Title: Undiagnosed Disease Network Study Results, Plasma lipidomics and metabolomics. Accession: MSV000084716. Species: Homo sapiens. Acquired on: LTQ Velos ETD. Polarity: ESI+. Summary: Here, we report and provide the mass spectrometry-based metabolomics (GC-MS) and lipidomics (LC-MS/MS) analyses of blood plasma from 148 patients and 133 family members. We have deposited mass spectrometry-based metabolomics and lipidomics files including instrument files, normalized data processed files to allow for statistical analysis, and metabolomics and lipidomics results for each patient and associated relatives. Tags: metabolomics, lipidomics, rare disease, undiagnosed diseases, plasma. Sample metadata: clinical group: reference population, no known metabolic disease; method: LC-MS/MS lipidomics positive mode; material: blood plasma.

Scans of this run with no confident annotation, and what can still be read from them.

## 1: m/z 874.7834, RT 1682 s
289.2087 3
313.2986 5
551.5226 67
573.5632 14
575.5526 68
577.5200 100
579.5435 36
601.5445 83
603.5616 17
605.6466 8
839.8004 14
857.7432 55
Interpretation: Composition C55H104NO6+; not identified further.

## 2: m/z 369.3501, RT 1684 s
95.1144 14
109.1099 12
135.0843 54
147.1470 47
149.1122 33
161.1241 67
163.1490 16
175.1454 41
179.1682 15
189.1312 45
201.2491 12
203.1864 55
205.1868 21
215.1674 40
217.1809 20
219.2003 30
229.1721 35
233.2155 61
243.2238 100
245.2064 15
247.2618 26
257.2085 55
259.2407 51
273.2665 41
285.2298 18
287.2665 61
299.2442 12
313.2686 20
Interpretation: Best ion formula, uncertain: C27H45+. A better scan would help confirm this. Some main peaks are unassigned, so the spectrum may be mixed.

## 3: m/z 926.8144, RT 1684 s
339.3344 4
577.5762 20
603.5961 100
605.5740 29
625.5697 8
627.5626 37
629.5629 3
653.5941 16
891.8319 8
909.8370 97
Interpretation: Composition C59H108NO6+; not identified further. A better scan would help confirm this.

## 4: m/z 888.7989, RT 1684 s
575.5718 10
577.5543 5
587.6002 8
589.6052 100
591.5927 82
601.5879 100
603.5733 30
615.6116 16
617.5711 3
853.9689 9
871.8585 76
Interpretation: Best ion formula, uncertain: C56H106NO6+.

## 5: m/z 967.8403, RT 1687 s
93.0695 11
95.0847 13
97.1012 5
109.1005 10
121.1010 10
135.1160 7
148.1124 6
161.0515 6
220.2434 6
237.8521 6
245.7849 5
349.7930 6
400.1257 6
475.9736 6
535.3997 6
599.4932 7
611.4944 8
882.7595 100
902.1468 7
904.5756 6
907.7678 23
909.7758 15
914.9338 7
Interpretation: Best ion formula, uncertain: C61H111N2O6+. Another ion of the same compound would help confirm this.

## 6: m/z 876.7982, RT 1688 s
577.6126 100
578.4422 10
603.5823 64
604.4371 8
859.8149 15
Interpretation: Best ion formula, uncertain: C55H106NO6+. Confidence 0.64.

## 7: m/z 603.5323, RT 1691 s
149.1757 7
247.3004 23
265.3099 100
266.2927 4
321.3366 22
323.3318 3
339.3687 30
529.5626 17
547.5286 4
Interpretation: Composition C39H71O4+; not identified further. A better scan would help confirm this.

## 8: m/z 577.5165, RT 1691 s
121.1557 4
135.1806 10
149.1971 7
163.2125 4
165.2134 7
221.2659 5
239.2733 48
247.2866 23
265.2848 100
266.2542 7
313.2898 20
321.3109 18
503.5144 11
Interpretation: Composition C37H69O4+; not identified further. A better scan would help confirm this.

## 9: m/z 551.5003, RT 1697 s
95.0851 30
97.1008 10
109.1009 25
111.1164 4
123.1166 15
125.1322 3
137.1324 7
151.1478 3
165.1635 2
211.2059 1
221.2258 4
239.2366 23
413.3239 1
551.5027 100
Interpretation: Composition C35H67O4+; not identified further. Confidence 1.00.
Peak formulas, by exact mass: m/z 551.5027 C35H67O4+ precursor; m/z 239.2366 C16H31O+; m/z 221.2258 C16H29+; m/z 165.1635 C12H21+; m/z 151.1478 C11H19+; m/z 137.1324 C10H17+; m/z 125.1322 C9H17+; m/z 123.1166 C9H15+; m/z 111.1164 C8H15+; m/z 109.1009 C8H13+; m/z 97.1008 C7H13+; m/z 95.0851 C7H11+

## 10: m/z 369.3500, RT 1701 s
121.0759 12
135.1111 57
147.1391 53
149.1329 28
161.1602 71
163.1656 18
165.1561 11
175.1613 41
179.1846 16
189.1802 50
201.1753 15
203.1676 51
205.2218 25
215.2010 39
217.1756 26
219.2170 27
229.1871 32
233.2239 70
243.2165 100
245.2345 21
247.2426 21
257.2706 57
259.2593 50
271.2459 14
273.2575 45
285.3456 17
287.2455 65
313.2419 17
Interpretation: Best ion formula, uncertain: C27H45+. A better scan would help confirm this. Some main peaks are unassigned, so the spectrum may be mixed.

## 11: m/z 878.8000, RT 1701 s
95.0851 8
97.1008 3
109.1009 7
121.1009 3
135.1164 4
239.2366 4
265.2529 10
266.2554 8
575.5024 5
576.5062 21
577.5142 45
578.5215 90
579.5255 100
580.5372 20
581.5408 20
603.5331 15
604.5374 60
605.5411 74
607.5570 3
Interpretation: Fragments with one fitting formula: 109.1009 C8H13+, 95.0851 C7H11+. Formula: undetermined. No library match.

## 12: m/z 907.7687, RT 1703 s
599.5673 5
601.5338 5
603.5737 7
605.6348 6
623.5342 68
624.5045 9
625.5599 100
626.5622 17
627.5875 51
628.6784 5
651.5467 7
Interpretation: Composition C57H104NaO6+; not identified further. A better scan would help confirm this.

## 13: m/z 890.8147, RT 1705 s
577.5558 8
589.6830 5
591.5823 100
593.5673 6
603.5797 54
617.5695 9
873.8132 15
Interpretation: Best ion formula, uncertain: C56H108NO6+. A better scan would help confirm this.

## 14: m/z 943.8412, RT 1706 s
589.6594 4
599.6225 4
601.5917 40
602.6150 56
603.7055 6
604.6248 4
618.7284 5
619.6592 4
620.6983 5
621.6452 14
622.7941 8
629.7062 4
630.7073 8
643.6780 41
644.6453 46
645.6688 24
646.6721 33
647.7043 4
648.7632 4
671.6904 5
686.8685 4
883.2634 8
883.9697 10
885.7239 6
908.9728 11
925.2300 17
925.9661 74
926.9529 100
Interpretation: Best ion formula, uncertain: C59H111N2O6+. Another ion of the same compound would help confirm this.

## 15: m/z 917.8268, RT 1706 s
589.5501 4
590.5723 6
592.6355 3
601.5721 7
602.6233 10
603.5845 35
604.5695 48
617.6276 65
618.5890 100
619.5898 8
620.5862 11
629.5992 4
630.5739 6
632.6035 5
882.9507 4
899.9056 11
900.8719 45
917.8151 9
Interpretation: Best ion formula, uncertain: C57H109N2O6+. Another ion of the same compound would help confirm this.

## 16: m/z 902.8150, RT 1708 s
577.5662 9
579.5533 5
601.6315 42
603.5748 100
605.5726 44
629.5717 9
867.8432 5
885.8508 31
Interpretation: Composition C57H108NO6+; not identified further. A better scan would help confirm this.

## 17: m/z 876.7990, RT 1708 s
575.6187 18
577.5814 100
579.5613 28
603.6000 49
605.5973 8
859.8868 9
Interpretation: Composition C55H106NO6+; not identified further. A better scan would help confirm this.

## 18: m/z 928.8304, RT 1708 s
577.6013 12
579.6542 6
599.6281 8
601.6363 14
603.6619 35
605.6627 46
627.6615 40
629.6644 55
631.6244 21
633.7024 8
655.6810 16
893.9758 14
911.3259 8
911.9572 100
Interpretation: Best ion formula, uncertain: C59H110NO6+.

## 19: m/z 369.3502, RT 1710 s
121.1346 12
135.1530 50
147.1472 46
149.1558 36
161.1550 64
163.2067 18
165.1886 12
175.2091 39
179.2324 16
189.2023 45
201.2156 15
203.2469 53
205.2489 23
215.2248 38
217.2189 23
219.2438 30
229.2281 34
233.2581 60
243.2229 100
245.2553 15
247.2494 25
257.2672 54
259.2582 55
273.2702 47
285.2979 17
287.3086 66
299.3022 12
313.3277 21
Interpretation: Composition C27H45+; not identified further. A better scan would help confirm this. Some main peaks are unassigned, so the spectrum may be mixed.
